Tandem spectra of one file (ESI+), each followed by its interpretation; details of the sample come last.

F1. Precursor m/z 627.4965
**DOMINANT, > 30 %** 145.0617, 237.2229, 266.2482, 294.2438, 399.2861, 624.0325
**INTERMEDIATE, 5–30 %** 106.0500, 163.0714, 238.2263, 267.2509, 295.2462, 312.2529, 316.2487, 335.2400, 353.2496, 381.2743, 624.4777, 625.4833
Ion C35H67N2O7+, likely [M+H]+ of C35H66N2O7; structure open. Class: Carboxylic acids and derivatives. Estimated probability 0.96. Retention time: 10.5 min.
Ranked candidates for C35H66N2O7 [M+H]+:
- NAGlySer 14:0/16:0, CCCCCCCCCCCCCC(=O)OC(CCCCCCCC)CCCCCCC(=O)NCC(=O)NC(CO)C(=O)O 0.16
- CCCCCCCCCCCCCC(=O)OC(CCCCCCCCCCCCC)CC(=O)NCC(=O)NC(CO)C(=O)O (in silico) 0.09
- CC(C)CCCCCCCCCCC(=O)OC(CCCCCCCCCCC(C)C)CC(=O)NCC(=O)NC(CO)C(=O)O (in silico) 0.06
- other 0.69
Peaks:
- 399.2861 C21H39N2O5+
- 335.2400 C24H31O+
- 316.2487 C17H34NO4+
- 294.2438 C18H32NO2+
- 266.2482 C17H32NO+
- 237.2229 C16H29O+
- 163.0714 C5H11N2O4+
- 145.0617 C5H9N2O3+
- 106.0500 C3H8NO3+

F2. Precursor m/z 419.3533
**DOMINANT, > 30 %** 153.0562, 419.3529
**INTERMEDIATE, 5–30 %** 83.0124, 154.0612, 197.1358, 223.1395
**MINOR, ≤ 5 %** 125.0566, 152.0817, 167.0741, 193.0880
Fragments with one fitting formula: 153.0562 C8H9O3+, 83.0124 C4H3O2+. Retention time: 10.5 min.

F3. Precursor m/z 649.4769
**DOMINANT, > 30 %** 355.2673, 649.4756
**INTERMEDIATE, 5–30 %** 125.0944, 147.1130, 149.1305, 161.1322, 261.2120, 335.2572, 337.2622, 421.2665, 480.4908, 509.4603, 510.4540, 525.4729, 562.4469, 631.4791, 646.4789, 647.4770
Fragments with one fitting formula: 147.1130 C6H15N2O2+. Retention time: 10.5 min.

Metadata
Source given for the study: food metagenome
Instrument: maXis
Preparation in this study: Standard ethanol extraction of food; C18 reversed-phase UHPLC, Bruker maXis Impact, positive polarity LC-MS/MS.
Material: food
Extract: ethanol
Method: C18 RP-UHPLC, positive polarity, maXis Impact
Project: GFOP - Food - Plate9 complex
Repository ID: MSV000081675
